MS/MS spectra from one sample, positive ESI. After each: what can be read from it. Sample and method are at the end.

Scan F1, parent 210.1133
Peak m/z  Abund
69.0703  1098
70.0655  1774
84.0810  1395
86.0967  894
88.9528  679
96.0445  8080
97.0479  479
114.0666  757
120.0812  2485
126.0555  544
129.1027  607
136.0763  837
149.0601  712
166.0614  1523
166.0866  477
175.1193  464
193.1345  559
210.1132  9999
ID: Best ion formula, uncertain: C11H16NO3+. (p = 0.78). Eluted at 78 s.
Peak formulas, by exact mass: 210.1132 C11H16NO3+ precursor | 166.0866 C9H12NO2+ (loss of C2H4O) | 149.0601 C9H9O2+ (loss of C2H7NO) | 136.0763 C8H10NO+ (loss of C3H6O2) | 126.0555 C6H8NO2+ (loss of C5H8O) | 120.0812 C8H10N+ (loss of C3H6O3) | 96.0445 C5H6NO+ | 86.0967 C5H12N+ | 84.0810 C5H10N+ | 70.0655 C4H8N+ | 69.0703 C5H9+

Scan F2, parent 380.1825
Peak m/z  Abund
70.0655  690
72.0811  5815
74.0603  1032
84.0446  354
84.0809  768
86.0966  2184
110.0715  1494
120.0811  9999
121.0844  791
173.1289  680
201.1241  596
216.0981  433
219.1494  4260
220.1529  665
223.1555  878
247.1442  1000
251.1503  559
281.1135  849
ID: Likely Val-Phe-Asp, CC(C)C(N)C(=O)NC(Cc1ccccc1)C(=O)NC(CC(=O)O)C(=O)O or a close isomer (C18H25N3O6, [M+H]+). Class: Polypeptides. (p = 0.70). Eluted at 81 s.
Candidates for C18H25N3O6 [M+H]+, with the chance of each: Val-Phe-Asp, CC(C)C(N)C(=O)NC(Cc1ccccc1)C(=O)NC(CC(=O)O)C(=O)O (70%) | something else (30%)
Peak formulas, by exact mass: 281.1135 C13H17N2O5+ (loss of C5H9NO) | 247.1442 C14H19N2O2+ | 219.1494 C13H19N2O+ | 216.0981 C8H14N3O4+ | 201.1241 C9H17N2O3+ | 173.1289 C8H17N2O2+ | 120.0811 C8H10N+ | 110.0715 C5H8N3+ | 86.0966 C5H12N+ | 84.0809 C5H10N+ | 74.0603 C3H8NO+ | 72.0811 C4H10N+ | 70.0655 C4H8N+

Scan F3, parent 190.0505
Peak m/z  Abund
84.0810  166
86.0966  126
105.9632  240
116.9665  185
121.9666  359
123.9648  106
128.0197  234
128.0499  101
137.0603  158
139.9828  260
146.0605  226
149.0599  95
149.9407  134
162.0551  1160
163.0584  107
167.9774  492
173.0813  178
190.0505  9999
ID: Best ion formula, uncertain: C10H8NO3+. A better scan would help confirm this. Eluted at 82 s.

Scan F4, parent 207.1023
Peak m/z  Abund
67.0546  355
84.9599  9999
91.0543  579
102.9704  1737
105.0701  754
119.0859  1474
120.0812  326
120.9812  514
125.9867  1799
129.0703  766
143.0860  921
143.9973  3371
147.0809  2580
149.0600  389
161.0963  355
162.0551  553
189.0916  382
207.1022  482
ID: Best ion formula, uncertain: C12H15O3+. Much of the strong signal is not assigned to this ion. Eluted at 83 s.

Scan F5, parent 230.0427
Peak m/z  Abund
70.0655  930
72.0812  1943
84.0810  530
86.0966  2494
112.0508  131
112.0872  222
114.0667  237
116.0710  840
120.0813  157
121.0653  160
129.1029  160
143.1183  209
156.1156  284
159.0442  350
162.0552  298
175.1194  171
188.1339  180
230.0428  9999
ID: Ion formula C10H9NNaO4+; adduct and structure open. This ion alone may not settle the call. Eluted at 98 s.

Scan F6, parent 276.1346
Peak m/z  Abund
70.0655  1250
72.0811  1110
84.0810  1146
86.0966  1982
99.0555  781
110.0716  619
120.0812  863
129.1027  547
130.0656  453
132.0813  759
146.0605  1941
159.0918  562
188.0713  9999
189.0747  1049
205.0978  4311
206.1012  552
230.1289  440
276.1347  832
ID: Likely Alanyl-tryptophan, CC(N)C(=O)NC(Cc1c[nH]c2ccccc12)C(=O)O or a close isomer (C14H17N3O3, [M+H]+). (p = 0.71). Eluted at 100 s.
Candidates for C14H17N3O3 [M+H]+, with the chance of each: Alanyl-tryptophan, CC(N)C(=O)NC(Cc1c[nH]c2ccccc12)C(=O)O (71%) | something else (29%)
Peak formulas, by exact mass: 276.1347 C14H18N3O3+ precursor | 230.1289 C13H16N3O+ (loss of CH2O2) | 205.0978 C11H13N2O2+ (loss of C3H5NO) | 188.0713 C11H10NO2+ (loss of C3H8N2O) | 159.0918 C10H11N2+ | 146.0605 C9H8NO+ | 132.0813 C9H10N+ | 130.0656 C9H8N+ | 129.1027 C6H13N2O+ | 120.0812 C8H10N+ | 110.0716 C5H8N3+ | 99.0555 C4H7N2O+ | 86.0966 C5H12N+ | 84.0810 C5H10N+ | 72.0811 C4H10N+ | 70.0655 C4H8N+

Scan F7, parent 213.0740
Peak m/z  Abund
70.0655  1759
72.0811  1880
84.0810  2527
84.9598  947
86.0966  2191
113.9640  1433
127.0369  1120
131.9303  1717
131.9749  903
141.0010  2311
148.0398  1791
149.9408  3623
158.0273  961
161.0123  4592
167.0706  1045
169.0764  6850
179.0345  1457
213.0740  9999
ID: Fragments with one fitting formula: 70.0655 C4H8N+. Possible markers: 70.0655 (proline immonium). Formula: undetermined. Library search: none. Eluted at 101 s.

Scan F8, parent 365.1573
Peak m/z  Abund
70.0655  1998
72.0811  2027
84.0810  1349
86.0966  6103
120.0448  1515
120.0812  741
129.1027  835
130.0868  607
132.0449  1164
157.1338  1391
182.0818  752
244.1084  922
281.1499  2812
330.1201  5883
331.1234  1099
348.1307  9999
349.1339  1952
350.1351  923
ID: Best ion formula, uncertain: C15H21N6O5+. The call may need more than this one scan. (p = 0.54). Eluted at 109 s.
Peak formulas, by exact mass: 348.1307 C15H18N5O5+ (loss of NH3) | 330.1201 C15H16N5O4+ (loss of H2O + NH3) | 244.1084 C13H14N3O2+ | 182.0818 C9H12NO3+ | 157.1338 C8H17N2O+ | 132.0449 C8H6NO+ | 130.0868 C6H12NO2+ | 129.1027 C6H13N2O+ | 120.0812 C8H10N+ | 120.0448 C7H6NO+ | 86.0966 C5H12N+ | 84.0810 C5H10N+ | 72.0811 C4H10N+ | 70.0655 C4H8N+

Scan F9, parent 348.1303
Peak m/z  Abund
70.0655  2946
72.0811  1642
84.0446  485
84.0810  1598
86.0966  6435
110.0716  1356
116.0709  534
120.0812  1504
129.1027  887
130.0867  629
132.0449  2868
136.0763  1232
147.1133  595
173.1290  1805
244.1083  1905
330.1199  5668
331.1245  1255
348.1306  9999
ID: Best ion formula, uncertain: C13H24KN3NaO4+. This ion alone may not settle the call. (p = 0.66). Eluted at 109 s.
Peak formulas, by exact mass: 348.1306 C13H24KN3NaO4+ precursor | 330.1199 C13H22KN3NaO3+ (loss of H2O) | 244.1083 C11H20KNNaO+ | 173.1290 C8H17N2O2+ | 147.1133 C6H15N2O2+ | 136.0763 C8H10NO+ | 132.0449 C8H6NO+ | 130.0867 C6H12NO2+ | 129.1027 C6H13N2O+ | 120.0812 C8H10N+ | 116.0709 C5H10NO2+ | 110.0716 C5H8N3+ | 86.0966 C5H12N+ | 84.0810 C5H10N+ | 84.0446 C4H6NO+ | 72.0811 C4H10N+ | 70.0655 C4H8N+

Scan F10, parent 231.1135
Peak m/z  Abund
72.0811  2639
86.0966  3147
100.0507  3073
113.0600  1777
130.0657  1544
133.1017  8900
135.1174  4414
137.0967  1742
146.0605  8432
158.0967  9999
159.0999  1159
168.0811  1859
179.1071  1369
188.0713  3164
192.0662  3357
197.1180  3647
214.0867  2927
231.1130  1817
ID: Tentatively Tetrahydroharman-3-carboxylic acid, CC1NC(C(=O)O)Cc2c1[nH]c1ccccc21 (C13H14N2O2, [M+H]+). (p = 0.57). Eluted at 117 s.
Candidates for C13H14N2O2 [M+H]+, with the chance of each: Tetrahydroharman-3-carboxylic acid, CC1NC(C(=O)O)Cc2c1[nH]c1ccccc21 (57%) | CC1c2c([nH]c3ccccc23)CNC1C(=O)O (4%) | something else (39%)
Peak formulas, by exact mass: 231.1130 C13H15N2O2+ precursor | 214.0867 C13H12NO2+ (loss of NH3) | 188.0713 C11H10NO2+ (loss of C2H5N) | 168.0811 C12H10N+ (loss of CH5NO2) | 158.0967 C11H12N+ (loss of C2H3NO2) | 146.0605 C9H8NO+ (loss of C4H7NO) | 137.0967 C9H13O+ (loss of C4H2N2O) | 135.1174 C10H15+ (loss of C3N2O2) | 133.1017 C10H13+ (loss of C3H2N2O2) | 130.0657 C9H8N+ | 113.0600 C6H9O2+ | 72.0811 C4H10N+

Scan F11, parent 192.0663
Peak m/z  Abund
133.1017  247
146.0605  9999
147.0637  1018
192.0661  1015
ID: Tentatively 5-hydroxyindole-3-acetic acid, O=C(O)Cc1c[nH]c2ccc(O)cc12 (C10H9NO3, [M+H]+). Class: Indoles and derivatives. (p = 0.56). Eluted at 119 s.
Candidates for C10H9NO3 [M+H]+, with the chance of each: 5-hydroxyindole-3-acetic acid, O=C(O)Cc1c[nH]c2ccc(O)cc12 (56%) | (2-oxo-2,3-dihydro-1H-indol-3-yl)acetic acid, O=C(O)CC1C(O)=Nc2ccccc21 (7%) | something else (37%)
Peak formulas, by exact mass: 192.0661 C10H10NO3+ precursor | 146.0605 C9H8NO+ (loss of CH2O2)

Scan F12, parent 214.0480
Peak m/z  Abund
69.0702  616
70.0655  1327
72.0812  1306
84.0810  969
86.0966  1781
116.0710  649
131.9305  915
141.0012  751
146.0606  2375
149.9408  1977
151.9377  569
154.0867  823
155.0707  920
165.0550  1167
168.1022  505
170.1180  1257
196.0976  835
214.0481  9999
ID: Best ion formula, uncertain: C10H9NNaO3+. The call may need more than this one scan. Eluted at 123 s.

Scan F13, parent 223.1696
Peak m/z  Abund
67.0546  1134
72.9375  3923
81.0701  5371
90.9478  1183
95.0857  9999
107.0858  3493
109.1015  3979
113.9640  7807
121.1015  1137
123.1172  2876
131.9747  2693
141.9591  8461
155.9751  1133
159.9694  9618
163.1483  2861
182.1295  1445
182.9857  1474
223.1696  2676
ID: Ion formula C14H23O2+; adduct and structure open. A better scan would help confirm this. Much of the strong signal is not assigned to this ion. Eluted at 128 s.

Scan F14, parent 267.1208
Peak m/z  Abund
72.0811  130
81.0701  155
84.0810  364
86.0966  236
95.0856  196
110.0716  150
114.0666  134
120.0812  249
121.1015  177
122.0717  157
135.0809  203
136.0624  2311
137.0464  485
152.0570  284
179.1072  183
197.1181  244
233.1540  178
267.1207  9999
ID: Fragments with one fitting formula: 137.0464 C5H5N4O+, 136.0624 C5H6N5+, 122.0717 C6H8N3+, 121.1015 C9H13+, 120.0812 C8H10N+, 114.0666 C4H8N3O+, 110.0716 C5H8N3+, 95.0856 C7H11+, 86.0966 C5H12N+, 84.0810 C5H10N+, 81.0701 C6H9+, 72.0811 C4H10N+. Possible markers: 136.0624 (protonated adenine), 84.0810 (lysine or pipecolate immonium). Formula: undetermined. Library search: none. Eluted at 132 s.

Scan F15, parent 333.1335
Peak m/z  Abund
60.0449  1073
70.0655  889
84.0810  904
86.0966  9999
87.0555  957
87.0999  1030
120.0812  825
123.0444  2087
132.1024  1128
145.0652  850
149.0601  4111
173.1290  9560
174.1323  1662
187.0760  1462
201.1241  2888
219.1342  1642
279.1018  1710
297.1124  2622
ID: Neutral losses: 2 H2O to 297.1124, 3 H2O to 279.1018, C6H10O4 to 187.0760. Fragments with one fitting formula: 173.1290 C8H17N2O2+, 132.1024 C6H14NO2+, 123.0444 C7H7O2+, 120.0812 C8H10N+, 87.0555 C3H7N2O+, 86.0966 C5H12N+, 84.0810 C5H10N+, 70.0655 C4H8N+, 60.0449 C2H6NO+. Possible markers: 86.0966 (leucine or isoleucine immonium). Formula: undetermined. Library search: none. Eluted at 133 s.

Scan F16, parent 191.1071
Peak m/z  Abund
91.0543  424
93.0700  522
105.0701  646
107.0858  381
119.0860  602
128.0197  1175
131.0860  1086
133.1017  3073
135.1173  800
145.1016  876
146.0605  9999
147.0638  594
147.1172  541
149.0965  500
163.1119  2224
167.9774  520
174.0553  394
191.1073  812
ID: Ion formula C12H15O2+; adduct and structure open. This ion alone may not settle the call. Much of the strong signal is not assigned to this ion. Eluted at 133 s.

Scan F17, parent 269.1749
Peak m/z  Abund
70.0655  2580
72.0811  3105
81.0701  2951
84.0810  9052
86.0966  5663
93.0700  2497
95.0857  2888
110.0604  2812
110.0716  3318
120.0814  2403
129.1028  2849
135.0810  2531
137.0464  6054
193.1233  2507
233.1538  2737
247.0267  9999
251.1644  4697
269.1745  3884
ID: Neutral losses: H2O to 251.1644, 2 H2O to 233.1538. Fragments with one fitting formula: 135.0810 C9H11O+, 120.0814 C8H10N+, 110.0716 C5H8N3+, 95.0857 C7H11+, 93.0700 C7H9+, 86.0966 C5H12N+, 84.0810 C5H10N+, 81.0701 C6H9+, 72.0811 C4H10N+, 70.0655 C4H8N+. Possible markers: 120.0814 (phenylalanine immonium), 110.0716 (histidine immonium), 86.0966 (leucine or isoleucine immonium). Formula: undetermined. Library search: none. Eluted at 136 s.

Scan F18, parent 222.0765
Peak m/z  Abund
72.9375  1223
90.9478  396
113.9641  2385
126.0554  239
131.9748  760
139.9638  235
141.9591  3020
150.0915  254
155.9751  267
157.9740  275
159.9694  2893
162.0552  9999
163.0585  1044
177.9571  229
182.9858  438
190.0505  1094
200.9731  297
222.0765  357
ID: Likely formula C11H11NO4 ([M+H]+, ion C11H12NO4+). (p = 0.82). Eluted at 140 s.
Peak formulas, by exact mass: 222.0765 C11H12NO4+ precursor | 190.0505 C10H8NO3+ (loss of CH4O) | 162.0552 C9H8NO2+ (loss of C2H4O2)

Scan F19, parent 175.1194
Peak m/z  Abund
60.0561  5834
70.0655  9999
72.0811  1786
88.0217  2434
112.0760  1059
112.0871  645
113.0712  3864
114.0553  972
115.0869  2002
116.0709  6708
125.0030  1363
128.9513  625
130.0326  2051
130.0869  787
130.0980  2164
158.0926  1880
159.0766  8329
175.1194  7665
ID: Likely Arginine, NC(N)=NCCCC(N)C(=O)O (C6H14N4O2, [M+H]+). (p = 0.78). Eluted at 141 s.
Candidates for C6H14N4O2 [M+H]+, with the chance of each: Arginine, NC(N)=NCCCC(N)C(=O)O (78%) | something else (22%)
Peak formulas, by exact mass: 175.1194 C6H15N4O2+ precursor | 158.0926 C6H12N3O2+ (loss of NH3) | 130.0980 C5H12N3O+ (loss of CH3NO) | 116.0709 C5H10NO2+ from *CCCC(N)C(=O)O | 115.0869 C5H11N2O+ (loss of CH4N2O) | 114.0553 C5H8NO2+ (loss of CH7N3) | 113.0712 C5H9N2O+ (loss of CH6N2O) | 112.0871 C5H10N3+ (loss of CH5NO2) | 72.0811 C4H10N+ | 70.0655 C4H8N+

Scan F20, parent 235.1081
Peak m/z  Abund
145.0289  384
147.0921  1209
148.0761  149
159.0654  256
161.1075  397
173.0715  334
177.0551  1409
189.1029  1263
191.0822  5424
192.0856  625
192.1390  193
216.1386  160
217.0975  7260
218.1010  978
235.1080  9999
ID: Tentatively 4-(2-hydroxyethyl)-6,7-dimethyl-1H-quinoxaline-2,3-dione, Cc1cc2[nH]c(=O)c(=O)n(CCO)c2cc1C (C12H14N2O3, [M+H]+). (p = 0.59). Eluted at 143 s.
Candidates for C12H14N2O3 [M+H]+, with the chance of each: 4-(2-hydroxyethyl)-6,7-dimethyl-1H-quinoxaline-2,3-dione, Cc1cc2[nH]c(=O)c(=O)n(CCO)c2cc1C (59%) | 6-methyl-4-morpholin-4-yl-1H-furo[3,4-c]pyridin-3-one, Cc1cc2c(c(N3CCOCC3)n1)C(=O)OC2 (6%) | something else (35%)
Peak formulas, by exact mass: 235.1080 C12H15N2O3+ precursor | 217.0975 C12H13N2O2+ (loss of H2O) | 191.0822 C10H11N2O2+ (loss of C2H4O) | 189.1029 C11H13N2O+ (loss of CH2O2) | 177.0551 C10H9O3+ (loss of C2H6N2) | 173.0715 C10H9N2O+ (loss of C2H6O2) | 161.1075 C10H13N2+ (loss of C2H2O3) | 147.0921 C9H11N2+ (loss of C3H4O3) | 145.0289 C9H5O2+ (loss of C3H10N2O)

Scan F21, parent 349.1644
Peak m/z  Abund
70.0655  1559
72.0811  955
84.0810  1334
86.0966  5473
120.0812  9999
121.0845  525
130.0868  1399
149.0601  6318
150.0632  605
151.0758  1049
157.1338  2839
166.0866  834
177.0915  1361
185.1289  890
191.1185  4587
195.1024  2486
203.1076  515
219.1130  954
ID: Fragments with one fitting formula: 157.1338 C8H17N2O+, 130.0868 C6H12NO2+, 120.0812 C8H10N+, 86.0966 C5H12N+, 84.0810 C5H10N+, 72.0811 C4H10N+, 70.0655 C4H8N+. Possible markers: 120.0812 (phenylalanine immonium), 86.0966 (leucine or isoleucine immonium), 70.0655 (proline immonium). Formula: undetermined. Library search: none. Eluted at 146 s.

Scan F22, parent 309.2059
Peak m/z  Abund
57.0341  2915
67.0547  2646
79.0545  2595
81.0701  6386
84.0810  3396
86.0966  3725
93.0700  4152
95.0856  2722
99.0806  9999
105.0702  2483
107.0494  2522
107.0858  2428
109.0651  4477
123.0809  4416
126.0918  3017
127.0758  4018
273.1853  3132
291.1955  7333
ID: Neutral losses: H2O to 291.1955, 2 H2O to 273.1853. Fragments with one fitting formula: 127.0758 C7H11O2+, 123.0809 C8H11O+, 109.0651 C7H9O+, 107.0858 C8H11+, 107.0494 C7H7O+, 105.0702 C8H9+, 99.0806 C6H11O+, 95.0856 C7H11+, 93.0700 C7H9+, 86.0966 C5H12N+, 84.0810 C5H10N+, 81.0701 C6H9+, 79.0545 C6H7+, 67.0547 C5H7+, 57.0341 C3H5O+. Possible markers: 86.0966 (leucine or isoleucine immonium), 84.0810 (lysine or pipecolate immonium). Formula: undetermined. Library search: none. Eluted at 152 s.

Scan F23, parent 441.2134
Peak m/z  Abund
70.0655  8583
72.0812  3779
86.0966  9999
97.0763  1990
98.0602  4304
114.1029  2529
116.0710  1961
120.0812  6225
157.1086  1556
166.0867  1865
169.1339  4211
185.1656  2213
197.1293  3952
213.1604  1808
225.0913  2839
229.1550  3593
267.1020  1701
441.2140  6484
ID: Formula candidates: C23H29N4O5+ (score 0.83, explains 100%). If right, neutral C23H28N4O5, [M+H]+. Assuming C23H29N4O5+: fragment formulas: 267.1020 C17H15O3+, 229.1550 C11H21N2O3+, 225.0913 C15H13O2+, 213.1604 C11H21N2O2+, 197.1293 C10H17N2O2+, 185.1656 C10H21N2O+, 169.1339 C9H17N2O+, 166.0867 C9H12NO2+, 157.1086 C6H13N4O+, 120.0812 C8H10N+, 116.0710 C5H10NO2+, 114.1029 C5H12N3+, 98.0602 C5H8NO+, 97.0763 C5H9N2+, 86.0966 C5H12N+, 72.0812 C4H10N+, 70.0655 C4H8N+. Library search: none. Eluted at 152 s.

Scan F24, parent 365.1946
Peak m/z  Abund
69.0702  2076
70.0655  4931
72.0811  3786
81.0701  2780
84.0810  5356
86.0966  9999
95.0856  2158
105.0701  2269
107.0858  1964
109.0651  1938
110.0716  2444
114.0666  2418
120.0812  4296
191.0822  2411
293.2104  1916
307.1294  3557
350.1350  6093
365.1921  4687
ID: Fragments with one fitting formula: 120.0812 C8H10N+, 114.0666 C4H8N3O+, 110.0716 C5H8N3+, 109.0651 C7H9O+, 107.0858 C8H11+, 105.0701 C8H9+, 95.0856 C7H11+, 86.0966 C5H12N+, 84.0810 C5H10N+, 81.0701 C6H9+, 72.0811 C4H10N+, 70.0655 C4H8N+, 69.0702 C5H9+. Possible markers: 120.0812 (phenylalanine immonium), 110.0716 (histidine immonium), 86.0966 (leucine or isoleucine immonium). Formula: undetermined. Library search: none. Eluted at 154 s.

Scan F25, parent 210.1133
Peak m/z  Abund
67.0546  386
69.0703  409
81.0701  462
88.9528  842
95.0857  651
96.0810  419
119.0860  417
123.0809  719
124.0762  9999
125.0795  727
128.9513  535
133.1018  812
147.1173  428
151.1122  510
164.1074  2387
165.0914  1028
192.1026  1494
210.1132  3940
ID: Likely formula C11H15NO3 ([M+H]+, ion C11H16NO3+). (p = 0.82). Eluted at 157 s.
Peak formulas, by exact mass: 210.1132 C11H16NO3+ precursor | 192.1026 C11H14NO2+ (loss of H2O) | 165.0914 C10H13O2+ (loss of CH3NO) | 164.1074 C10H14NO+ (loss of CH2O2) | 151.1122 C10H15O+ (loss of CHNO2) | 133.1018 C10H13+ (loss of CH3NO3) | 124.0762 C7H10NO+ (loss of C4H6O2) | 123.0809 C8H11O+ (loss of C3H5NO2) | 119.0860 C9H11+ (loss of C2H5NO3) | 96.0810 C6H10N+ | 95.0857 C7H11+ | 81.0701 C6H9+ | 69.0703 C5H9+

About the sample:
Organism or sample type: Mus musculus
Acquired on: Q-Exactive
Sample metadata: material: feces
Title: assorted dataset
Accession: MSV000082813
